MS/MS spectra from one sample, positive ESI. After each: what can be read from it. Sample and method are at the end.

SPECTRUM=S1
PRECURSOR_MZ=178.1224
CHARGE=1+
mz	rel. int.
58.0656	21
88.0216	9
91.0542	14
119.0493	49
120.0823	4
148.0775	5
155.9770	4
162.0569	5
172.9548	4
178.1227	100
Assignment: Likely formula C11H15NO ([M+H]+, ion C11H16NO+). This scan alone may not settle the call. It comes off at 3.0 min.
Fragment ions: m/z 58.0656 C3H8N+; m/z 91.0542 C7H7+ (loss of C4H9NO); m/z 119.0493 C8H7O+ (loss of C3H9N); m/z 178.1227 C11H16NO+ (precursor)

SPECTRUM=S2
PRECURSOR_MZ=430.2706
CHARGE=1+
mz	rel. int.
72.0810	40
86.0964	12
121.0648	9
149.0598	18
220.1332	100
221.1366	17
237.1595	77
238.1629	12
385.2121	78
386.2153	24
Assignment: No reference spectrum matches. Tentative formulas, best first: C24H36N3O4+, score 0.12. Precursor loses C2H7N to 385.2121. Small ions: 86.0964 C5H12N+, 72.0810 C4H10N+. It comes off at 3.1 min.

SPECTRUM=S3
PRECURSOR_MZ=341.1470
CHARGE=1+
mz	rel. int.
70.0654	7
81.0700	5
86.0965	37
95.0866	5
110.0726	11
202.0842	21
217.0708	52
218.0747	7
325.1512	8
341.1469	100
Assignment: Best ion formula, uncertain: C17H22N2NaO4+. This scan alone may not settle the call. It comes off at 3.1 min.
Fragment ions: m/z 70.0654 C4H8N+; m/z 81.0700 C6H9+; m/z 86.0965 C5H12N+; m/z 95.0866 C7H11+; m/z 202.0842 C10H13NNaO2+; m/z 217.0708 C10H12NNaO3+•; m/z 341.1469 C17H22N2NaO4+ (precursor)

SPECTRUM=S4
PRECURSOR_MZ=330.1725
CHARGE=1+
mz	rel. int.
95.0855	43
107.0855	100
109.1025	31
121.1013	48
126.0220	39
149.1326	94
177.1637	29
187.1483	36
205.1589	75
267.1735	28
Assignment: Best ion formula, uncertain: C16H28NO4S+. This scan alone may not settle the call. It comes off at 3.1 min.
Fragment ions: m/z 95.0855 C7H11+; m/z 107.0855 C8H11+; m/z 121.1013 C9H13+; m/z 126.0220 C2H8NO3S+; m/z 149.1326 C11H17+; m/z 177.1637 C13H21+; m/z 187.1483 C14H19+; m/z 205.1589 C14H21O+

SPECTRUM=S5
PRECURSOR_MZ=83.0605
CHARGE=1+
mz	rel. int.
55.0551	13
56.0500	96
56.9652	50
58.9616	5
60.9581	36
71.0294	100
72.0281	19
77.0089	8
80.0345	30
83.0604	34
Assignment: Composition C4H7N2+; not identified further. This scan alone may not settle the call. Much of the strong signal is not assigned to this ion. It comes off at 3.1 min.

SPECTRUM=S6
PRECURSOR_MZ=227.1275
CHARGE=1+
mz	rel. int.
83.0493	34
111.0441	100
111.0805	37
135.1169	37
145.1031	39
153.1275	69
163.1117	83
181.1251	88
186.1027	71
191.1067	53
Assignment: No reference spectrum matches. No confident formula. Precursor loses 2 H2O to 191.1067, CH2O2 + H2O to 163.1117, C2H2O3 to 153.1275. Small ions: 135.1169 C10H15+. It comes off at 3.1 min.

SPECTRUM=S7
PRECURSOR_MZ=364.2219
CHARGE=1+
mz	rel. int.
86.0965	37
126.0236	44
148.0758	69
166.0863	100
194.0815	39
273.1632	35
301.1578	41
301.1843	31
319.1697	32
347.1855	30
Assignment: Best ion formula, uncertain: C19H30N3O4+. This scan alone may not settle the call. It comes off at 3.1 min.
Fragment ions: m/z 86.0965 C5H12N+; m/z 148.0758 C9H10NO+; m/z 166.0863 C9H12NO2+; m/z 194.0815 C10H12NO3+

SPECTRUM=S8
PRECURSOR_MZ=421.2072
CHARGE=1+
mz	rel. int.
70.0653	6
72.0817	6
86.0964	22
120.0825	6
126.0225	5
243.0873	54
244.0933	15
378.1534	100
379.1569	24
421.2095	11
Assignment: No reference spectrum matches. No confident formula. Small ions: 86.0964 C5H12N+, 72.0817 C4H10N+, 70.0653 C4H8N+. Commonly read as 86.0964 (leucine or isoleucine immonium), though other structures fit. It comes off at 3.1 min.

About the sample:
Source: Mus musculus
Instrument: Q-Exactive
Preparation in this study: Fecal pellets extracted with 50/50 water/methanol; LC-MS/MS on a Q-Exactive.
Material: feces
Cage: 5
Latitude and longitude as deposited: 32.84 N, 117.26 W
Time: collection 2
Medium: high-fat diet
Extract: 50/50 water/methanol
Dose: 6 weeks
Setting: In chamber
Treatment: intermittent hypoxia (IHH)
Genotype: LDLR knockout
Study: Mouse Fecal Metabolites
Keywords: Mouse, Fecal, Feces
MassIVE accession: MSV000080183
